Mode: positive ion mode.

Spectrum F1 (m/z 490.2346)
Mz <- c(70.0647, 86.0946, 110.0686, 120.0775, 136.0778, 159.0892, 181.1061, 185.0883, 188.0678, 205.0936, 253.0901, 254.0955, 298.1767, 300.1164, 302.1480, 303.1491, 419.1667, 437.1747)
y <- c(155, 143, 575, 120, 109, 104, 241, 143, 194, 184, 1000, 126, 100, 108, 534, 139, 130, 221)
Fragments with one fitting formula: 86.0946 C5H12N+, 70.0647 C4H8N+. Commonly read as 70.0647 (proline immonium), though other structures fit. It comes off at 3.3 min.

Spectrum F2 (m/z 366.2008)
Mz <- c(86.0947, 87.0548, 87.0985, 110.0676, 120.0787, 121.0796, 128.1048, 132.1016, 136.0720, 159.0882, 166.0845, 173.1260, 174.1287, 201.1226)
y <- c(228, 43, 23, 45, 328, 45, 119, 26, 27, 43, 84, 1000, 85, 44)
[M+H]+ of C18H27N3O5; a weak lead is Ser-Leu-Phe, CC(C)CC(NC(=O)C(N)CO)C(=O)NC(Cc1ccccc1)C(=O)O or something close to it. (p = 0.53). It comes off at 3.3 min.
Peak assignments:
- 201.1226 C9H17N2O3+
- 173.1260 C8H17N2O2+
- 166.0845 C9H12NO2+
- 128.1048 C7H14NO+
- 87.0548 C3H7N2O+
- 86.0947 C5H12N+
Structure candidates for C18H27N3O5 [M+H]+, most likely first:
- Ser-Leu-Phe, CC(C)CC(NC(=O)C(N)CO)C(=O)NC(Cc1ccccc1)C(=O)O 0.26
- Ser-Ile-Phe, CCC(C)C(NC(=O)C(N)CO)C(=O)NC(Cc1ccccc1)C(=O)O 0.07
- not listed 0.67

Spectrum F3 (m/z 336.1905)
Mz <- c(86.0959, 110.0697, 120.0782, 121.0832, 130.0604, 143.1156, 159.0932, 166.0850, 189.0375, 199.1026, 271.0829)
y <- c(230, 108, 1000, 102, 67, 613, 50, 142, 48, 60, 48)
[M+H]+ of C17H25N3O4; a weak lead is Gly-Leu-Phe, CC(C)CC(NC(=O)CN)C(=O)NC(Cc1ccccc1)C(=O)O or something close to it. (p = 0.52). It comes off at 3.3 min.
Peak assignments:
- 166.0850 C9H12NO2+
- 143.1156 C7H15N2O+
- 130.0604 C4H8N3O2+
- 110.0697 C5H8N3+
- 86.0959 C5H12N+
Structure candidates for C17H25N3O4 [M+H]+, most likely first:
- Gly-Leu-Phe, CC(C)CC(NC(=O)CN)C(=O)NC(Cc1ccccc1)C(=O)O 0.19
- Leu-Gly-Phe, CC(C)CC(N)C(=O)NCC(=O)NC(Cc1ccccc1)C(=O)O 0.06
- Gly-Ile-Phe, CCC(C)C(NC(=O)CN)C(=O)NC(Cc1ccccc1)C(=O)O 0.06
- Gly-Phe-Leu, CC(C)CC(NC(=O)C(Cc1ccccc1)NC(=O)CN)C(=O)O 0.03
- not listed 0.66

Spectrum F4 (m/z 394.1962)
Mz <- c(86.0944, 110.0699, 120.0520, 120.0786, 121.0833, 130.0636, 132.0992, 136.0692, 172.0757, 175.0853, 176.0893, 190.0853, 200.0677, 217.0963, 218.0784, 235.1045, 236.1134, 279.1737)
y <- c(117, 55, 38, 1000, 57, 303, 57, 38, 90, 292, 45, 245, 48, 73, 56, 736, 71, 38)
Likely formula C19H27N3O6 ([M+H]+, ion C19H28N3O6+). Likely class: Polypeptides. (p = 0.98). It comes off at 3.4 min.
Peak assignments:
- 235.1045 C12H15N2O3+
- 218.0784 C12H12NO3+
- 217.0963 C12H13N2O2+
- 200.0677 C12H10NO2+
- 190.0853 C11H12NO2+
- 175.0853 C10H11N2O+
- 172.0757 C11H10NO+
- 132.0992 C6H14NO2+
- 130.0636 C9H8N+
- 110.0699 C5H8N3+
- 86.0944 C5H12N+
Structure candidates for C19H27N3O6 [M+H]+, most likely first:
- Asp-Phe-Ile, CCC(C)C(NC(=O)C(Cc1ccccc1)NC(=O)C(N)CC(=O)O)C(=O)O 0.08
- Asp-Phe-Leu, CC(C)CC(NC(=O)C(Cc1ccccc1)NC(=O)C(N)CC(=O)O)C(=O)O 0.06
- not listed 0.86

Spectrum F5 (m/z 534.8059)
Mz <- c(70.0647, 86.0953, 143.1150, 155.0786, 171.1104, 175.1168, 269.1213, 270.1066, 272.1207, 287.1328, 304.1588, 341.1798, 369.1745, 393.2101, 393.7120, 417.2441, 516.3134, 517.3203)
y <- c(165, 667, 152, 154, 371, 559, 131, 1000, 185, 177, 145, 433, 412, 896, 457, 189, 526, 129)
Fragments with one fitting formula: 86.0953 C5H12N+, 70.0647 C4H8N+. Commonly read as 86.0953 (leucine or isoleucine immonium), 70.0647 (proline immonium), though other structures fit. It comes off at 3.4 min.

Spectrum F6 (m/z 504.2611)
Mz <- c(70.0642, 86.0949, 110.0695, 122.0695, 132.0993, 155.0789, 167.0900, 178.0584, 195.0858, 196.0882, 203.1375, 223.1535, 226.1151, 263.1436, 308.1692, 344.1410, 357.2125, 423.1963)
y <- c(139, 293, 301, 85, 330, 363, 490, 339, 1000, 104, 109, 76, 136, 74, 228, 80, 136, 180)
Fragments with one fitting formula: 86.0949 C5H12N+, 70.0642 C4H8N+. Commonly read as 86.0949 (leucine or isoleucine immonium), though other structures fit. It comes off at 3.4 min.

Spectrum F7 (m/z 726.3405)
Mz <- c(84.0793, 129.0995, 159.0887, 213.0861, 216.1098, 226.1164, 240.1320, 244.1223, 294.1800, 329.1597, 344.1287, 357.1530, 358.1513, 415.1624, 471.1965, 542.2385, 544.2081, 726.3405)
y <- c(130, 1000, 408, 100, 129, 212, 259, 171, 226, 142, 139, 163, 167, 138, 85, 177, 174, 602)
Ion formula probably C33H49N7NaO10+. This ion alone may not settle the call. (p = 0.70). It comes off at 3.5 min.
Peak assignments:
- 726.3405 C33H49N7NaO10+ precursor
- 84.0793 C5H10N+

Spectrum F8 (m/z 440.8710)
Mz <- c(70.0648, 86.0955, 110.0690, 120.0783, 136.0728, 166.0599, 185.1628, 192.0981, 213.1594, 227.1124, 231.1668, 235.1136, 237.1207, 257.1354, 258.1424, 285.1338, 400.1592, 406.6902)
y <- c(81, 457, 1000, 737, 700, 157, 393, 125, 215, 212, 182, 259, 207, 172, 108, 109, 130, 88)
Fragments with one fitting formula: 86.0955 C5H12N+, 70.0648 C4H8N+. Commonly read as 86.0955 (leucine or isoleucine immonium), though other structures fit. It comes off at 3.5 min.

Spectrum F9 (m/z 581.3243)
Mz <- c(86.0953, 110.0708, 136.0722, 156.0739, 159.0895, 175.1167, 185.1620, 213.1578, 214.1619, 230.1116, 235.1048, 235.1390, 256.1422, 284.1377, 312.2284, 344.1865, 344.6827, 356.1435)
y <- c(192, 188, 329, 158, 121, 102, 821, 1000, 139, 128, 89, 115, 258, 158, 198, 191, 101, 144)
Fragments with one fitting formula: 86.0953 C5H12N+. Commonly read as 86.0953 (leucine or isoleucine immonium), though other structures fit. It comes off at 3.6 min.

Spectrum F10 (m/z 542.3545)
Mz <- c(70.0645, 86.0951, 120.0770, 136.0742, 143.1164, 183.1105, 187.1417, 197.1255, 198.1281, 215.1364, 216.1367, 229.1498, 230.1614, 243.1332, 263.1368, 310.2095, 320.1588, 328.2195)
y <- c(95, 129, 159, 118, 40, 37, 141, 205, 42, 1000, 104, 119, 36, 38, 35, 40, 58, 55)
Likely formula C26H47N5O7 ([M+H]+, ion C26H48N5O7+). (p = 0.87). It comes off at 3.7 min.
Peak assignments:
- 328.2195 C16H30N3O4+
- 216.1367 C14H18NO+
- 215.1364 C10H19N2O3+
- 197.1255 C10H17N2O2+
- 187.1417 C9H19N2O2+
- 143.1164 C7H15N2O+
- 136.0742 C8H10NO+
- 86.0951 C5H12N+
- 70.0645 C4H8N+

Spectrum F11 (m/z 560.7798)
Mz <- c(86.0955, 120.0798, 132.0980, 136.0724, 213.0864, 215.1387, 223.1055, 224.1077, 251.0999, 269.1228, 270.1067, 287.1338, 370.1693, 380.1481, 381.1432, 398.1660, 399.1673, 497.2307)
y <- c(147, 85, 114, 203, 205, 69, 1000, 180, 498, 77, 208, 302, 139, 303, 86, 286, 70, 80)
Fragments with one fitting formula: 86.0955 C5H12N+. It comes off at 3.7 min.

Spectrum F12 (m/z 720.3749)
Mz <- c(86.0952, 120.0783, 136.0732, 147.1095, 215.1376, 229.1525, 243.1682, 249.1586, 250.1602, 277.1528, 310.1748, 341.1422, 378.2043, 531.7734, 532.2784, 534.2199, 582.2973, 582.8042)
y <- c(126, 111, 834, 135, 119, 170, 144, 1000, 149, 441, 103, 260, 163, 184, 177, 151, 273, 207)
Fragments with one fitting formula: 147.1095 C6H15N2O2+, 86.0952 C5H12N+. It comes off at 3.7 min.

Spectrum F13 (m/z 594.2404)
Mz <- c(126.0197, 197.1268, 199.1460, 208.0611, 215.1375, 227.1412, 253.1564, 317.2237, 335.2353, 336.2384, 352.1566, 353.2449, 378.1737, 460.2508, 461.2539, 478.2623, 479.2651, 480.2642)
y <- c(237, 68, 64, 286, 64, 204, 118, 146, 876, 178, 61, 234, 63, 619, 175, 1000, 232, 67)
Likely formula C26H43NO10S2 ([M+H]+, ion C26H44NO10S2+). (p = 0.86). It comes off at 3.8 min.
Peak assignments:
- 253.1564 C18H21O+
- 227.1412 C16H19O+
- 208.0611 C7H14NO4S+
- 199.1460 C15H19+
- 126.0197 C2H8NO3S+
Structure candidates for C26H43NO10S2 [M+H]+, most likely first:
- CC(CCC(=O)NCCS(=O)(=O)O)C1CCC2C3C(=O)CC4CC(OS(=O)(=O)O)CCC4(C)C3CC(O)C12C (in silico) 0.04
- CC(CCC(=O)NCCS(=O)(=O)O)C1CCC2C3C(OS(=O)(=O)O)CC4CC(=O)CCC4(C)C3CC(O)C12C (in silico) 0.03
- CC(CCC(=O)NCCS(=O)(=O)O)C1CCC2C3C(O)CC4CC(=O)CCC4(C)C3CC(OS(=O)(=O)O)C12C (in silico) 0.03
- not listed 0.90

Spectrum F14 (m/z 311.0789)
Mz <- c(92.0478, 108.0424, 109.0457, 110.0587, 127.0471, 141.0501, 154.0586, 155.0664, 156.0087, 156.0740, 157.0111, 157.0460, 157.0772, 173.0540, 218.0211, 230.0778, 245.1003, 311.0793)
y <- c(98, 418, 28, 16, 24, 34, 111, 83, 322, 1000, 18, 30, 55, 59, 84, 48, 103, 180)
[M+H]+ of C12H14N4O4S, probably Sulfadimethoxine, COc1cc(NS(=O)(=O)c2ccc(N)cc2)nc(OC)n1. (p = 0.79). It comes off at 3.9 min.
Peak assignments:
- 311.0793 C12H15N4O4S+ precursor
- 245.1003 C12H13N4O2+
- 218.0211 C6H8N3O4S+ (*S(=O)(=O)Nc1cc(OC)nc(OC)n1)
- 173.0540 C6H9N2O4+
- 156.0740 C6H10N3O2+ (*Nc1cc(OC)nc(OC)n1)
- 156.0087 C6H6NO2S+ (*S(=O)(=O)c1ccc(N)cc1)
- 154.0586 C6H8N3O2+ (*Nc1cc(OC)nc(OC)n1)
- 108.0424 C6H6NO+
- 92.0478 C6H6N+ (*c1ccc(N)cc1)
Structure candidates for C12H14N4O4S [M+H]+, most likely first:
- Sulfadimethoxine, COc1cc(NS(=O)(=O)c2ccc(N)cc2)nc(OC)n1 0.79
- sulphamoprine, COc1cc(OC)nc(NS(=O)(=O)c2ccc(N)cc2)n1 0.09
- Sulfadoxine, COc1ncnc(NS(=O)(=O)c2ccc(N)cc2)c1OC 0.05
- not listed 0.07

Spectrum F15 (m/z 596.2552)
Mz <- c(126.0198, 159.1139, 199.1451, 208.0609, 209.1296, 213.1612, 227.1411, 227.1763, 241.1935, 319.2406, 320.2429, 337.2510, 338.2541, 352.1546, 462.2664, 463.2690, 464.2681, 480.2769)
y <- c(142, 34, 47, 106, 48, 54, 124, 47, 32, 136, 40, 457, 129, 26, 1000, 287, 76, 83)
[M+H]+ of C26H45NO10S2; a weak lead is 3-Sulfocholyltaurine, CC(CCC(=O)NCCS(=O)(=O)O)C1CCC2C3C(O)CC4CC(OS(=O)(=O)O)CCC4(C)C3CC(O)C12C or something close to it. Likely class: Steroids and steroid derivatives. (p = 0.53). It comes off at 3.9 min.
Peak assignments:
- 227.1763 C17H23+
- 227.1411 C16H19O+
- 213.1612 C16H21+
- 209.1296 C16H17+
- 208.0609 C7H14NO4S+
- 199.1451 C15H19+
- 126.0198 C2H8NO3S+
Structure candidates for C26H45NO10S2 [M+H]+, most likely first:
- 3-Sulfocholyltaurine, CC(CCC(=O)NCCS(=O)(=O)O)C1CCC2C3C(O)CC4CC(OS(=O)(=O)O)CCC4(C)C3CC(O)C12C 0.40
- CC(CCC(=O)NCCS(=O)(=O)O)C1CCC2C3C(OS(=O)(=O)O)CC4CC(O)CCC4(C)C3CC(O)C12C 0.13
- CC(CCC(=O)NCCS(=O)(=O)O)C1CCC2C3C(OS(=O)(=O)O)C(O)C4CC(O)CCC4(C)C3CCC12C 0.06
- not listed 0.41

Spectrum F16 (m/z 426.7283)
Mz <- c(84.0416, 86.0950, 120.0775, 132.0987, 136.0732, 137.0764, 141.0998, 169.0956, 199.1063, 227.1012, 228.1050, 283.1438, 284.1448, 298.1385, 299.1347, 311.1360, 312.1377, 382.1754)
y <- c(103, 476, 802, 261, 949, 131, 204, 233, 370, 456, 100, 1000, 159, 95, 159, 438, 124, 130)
Fragments with one fitting formula: 86.0950 C5H12N+. Commonly read as 86.0950 (leucine or isoleucine immonium), though other structures fit. It comes off at 4.0 min.

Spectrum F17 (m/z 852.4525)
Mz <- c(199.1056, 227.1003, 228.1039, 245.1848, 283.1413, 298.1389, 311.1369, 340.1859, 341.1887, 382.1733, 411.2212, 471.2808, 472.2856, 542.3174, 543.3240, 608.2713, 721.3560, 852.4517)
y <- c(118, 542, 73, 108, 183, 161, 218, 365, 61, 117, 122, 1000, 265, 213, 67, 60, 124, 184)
Ion formula probably C43H62N7O11+. (p = 0.69). It comes off at 4.0 min.
Peak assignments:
- 283.1413 C17H19N2O2+
- 199.1056 C9H15N2O3+

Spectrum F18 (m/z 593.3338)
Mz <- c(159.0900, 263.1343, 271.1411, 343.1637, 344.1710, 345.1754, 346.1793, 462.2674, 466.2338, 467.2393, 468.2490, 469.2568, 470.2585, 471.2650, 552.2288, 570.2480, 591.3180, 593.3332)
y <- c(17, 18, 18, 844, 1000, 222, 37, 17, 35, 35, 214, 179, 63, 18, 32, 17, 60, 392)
Likely formula C33H44N4O6 ([M+H]+, ion C33H45N4O6+). (p = 0.88). It comes off at 4.1 min.
Peak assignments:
- 593.3332 C33H45N4O6+ precursor
- 344.1710 C22H22N3O+
Structure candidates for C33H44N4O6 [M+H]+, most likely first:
- CCC1=C(C)C(=O)NC1CC1=NC(=Cc2[nH]c(CC3NC(=O)C(CC)C3C)c(C)c2CCC(=O)O)C(CCC(=O)O)=C1C (in silico) 0.12
- CCC=C(C)C(Cc1[nH]c(C=C2N=C(CC3NC(=O)C(C)=C3CC)C(C)=C2CCC(=O)O)c(CCC(=O)O)c1C)NC=O 0.04
- not listed 0.84

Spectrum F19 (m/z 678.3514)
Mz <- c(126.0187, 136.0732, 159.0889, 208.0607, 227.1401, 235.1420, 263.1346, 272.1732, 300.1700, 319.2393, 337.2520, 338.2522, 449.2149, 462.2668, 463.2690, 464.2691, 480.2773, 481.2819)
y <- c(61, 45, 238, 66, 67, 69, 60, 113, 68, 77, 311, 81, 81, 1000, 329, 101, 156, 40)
[M+H]+ of C32H55NO12S; a weak lead is CC(CCC(=O)NCCS(=O)(=O)O)C1CCC2C3C(O)CC4CC(OC5OC(CO)C(O)C(O)C5O)CCC4(C)C3CC(O)C12C or something close to it. (p = 0.52). It comes off at 4.2 min.
Peak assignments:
- 462.2668 C22H40NO9+
- 449.2149 C21H37O8S+
- 338.2522 C16H36NO6+
- 300.1700 C22H22N+
- 227.1401 C16H19O+
- 208.0607 C7H14NO4S+
- 136.0732 C8H10NO+
- 126.0187 C5H4NO3+
Structure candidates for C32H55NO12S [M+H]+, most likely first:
- CC(CCC(=O)NCCS(=O)(=O)O)C1CCC2C3C(O)CC4CC(OC5OC(CO)C(O)C(O)C5O)CCC4(C)C3CC(O)C12C 0.18
- not listed 0.82

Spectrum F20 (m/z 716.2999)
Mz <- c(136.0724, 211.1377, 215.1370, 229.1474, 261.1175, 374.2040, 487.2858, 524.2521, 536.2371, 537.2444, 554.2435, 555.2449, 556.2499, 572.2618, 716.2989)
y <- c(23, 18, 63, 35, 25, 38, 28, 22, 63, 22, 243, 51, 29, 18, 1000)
Precursor loses C6H10O5 to 554.2435, C6H12O6 to 536.2371. It comes off at 4.2 min.

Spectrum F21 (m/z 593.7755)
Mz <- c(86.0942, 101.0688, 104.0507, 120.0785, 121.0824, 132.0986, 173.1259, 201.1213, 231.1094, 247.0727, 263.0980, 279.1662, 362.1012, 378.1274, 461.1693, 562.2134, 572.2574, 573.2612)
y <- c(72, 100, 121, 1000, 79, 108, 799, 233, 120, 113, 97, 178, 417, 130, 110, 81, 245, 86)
Fragments with one fitting formula: 101.0688 C4H9N2O+, 86.0942 C5H12N+. It comes off at 4.4 min.

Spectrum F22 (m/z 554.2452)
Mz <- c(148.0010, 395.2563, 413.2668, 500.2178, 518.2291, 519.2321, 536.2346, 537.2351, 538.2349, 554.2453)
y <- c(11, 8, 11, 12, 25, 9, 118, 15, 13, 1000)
Candidate ion formulas, none certain: C34H37NO4P+ 0.78; C34H36NO6+ 0.10. If right, neutral C34H36NO4P, [M+H]+. Precursor loses H2O to 536.2346. It comes off at 4.4 min.

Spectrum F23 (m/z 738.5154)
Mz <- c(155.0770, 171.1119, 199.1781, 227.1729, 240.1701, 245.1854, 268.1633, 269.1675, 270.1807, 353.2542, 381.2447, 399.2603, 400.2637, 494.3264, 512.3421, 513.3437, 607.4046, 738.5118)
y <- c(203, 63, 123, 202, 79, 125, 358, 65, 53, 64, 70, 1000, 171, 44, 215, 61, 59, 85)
Likely formula C37H67N7O8 ([M+H]+, ion C37H68N7O8+). (p = 0.86). It comes off at 4.4 min.
Peak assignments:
- 738.5118 C37H68N7O8+ precursor
- 607.4046 C32H55N4O7+
- 512.3421 C25H46N5O6+
- 268.1633 C13H22N3O3+
- 227.1729 C12H23N2O2+
- 199.1781 C11H23N2O+
- 171.1119 C8H15N2O2+

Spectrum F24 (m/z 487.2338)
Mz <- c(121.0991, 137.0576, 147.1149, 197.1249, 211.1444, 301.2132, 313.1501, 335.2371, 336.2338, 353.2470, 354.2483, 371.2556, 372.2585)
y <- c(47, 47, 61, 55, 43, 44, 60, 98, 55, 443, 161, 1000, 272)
Likely formula C24H38O8S ([M+H]+, ion C24H39O8S+). Likely class: Steroids and steroid derivatives. (p = 0.76). It comes off at 4.5 min.
Peak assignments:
- 371.2556 C21H39O3S+
- 211.1444 C16H19+
- 147.1149 C11H15+
- 137.0576 C8H9O2+
- 121.0991 C9H13+
Structure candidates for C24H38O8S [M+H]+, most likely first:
- CC(CCC(=O)O)C1CCC2C3C(OS(=O)(=O)O)CC4CC(=O)CCC4(C)C3CC(O)C12C 0.32
- CC(CCC(=O)O)C1CCC2C3C(O)CC4CC(=O)CCC4(C)C3CC(OS(=O)(=O)O)C12C (in silico) 0.04
- CC(CCC(=O)O)C1CCC2C3C(O)C=C4CC(OS(=O)(=O)O)CCC4(C)C3CC(O)C12C (in silico) 0.03
- not listed 0.61

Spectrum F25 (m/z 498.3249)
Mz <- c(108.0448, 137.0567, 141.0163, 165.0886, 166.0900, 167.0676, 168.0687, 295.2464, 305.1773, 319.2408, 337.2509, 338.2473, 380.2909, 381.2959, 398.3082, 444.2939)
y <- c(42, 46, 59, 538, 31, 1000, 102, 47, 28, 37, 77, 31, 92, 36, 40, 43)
Ion formula probably C27H48NO5S+. (p = 0.67). It comes off at 4.6 min.
Peak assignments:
- 167.0676 C9H11O3+
- 165.0886 C10H13O2+
- 141.0163 C6H5O4+
- 137.0567 C8H9O2+
- 108.0448 C6H6NO+

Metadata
Sample origin: Mus musculus
Instrument: impact
Sample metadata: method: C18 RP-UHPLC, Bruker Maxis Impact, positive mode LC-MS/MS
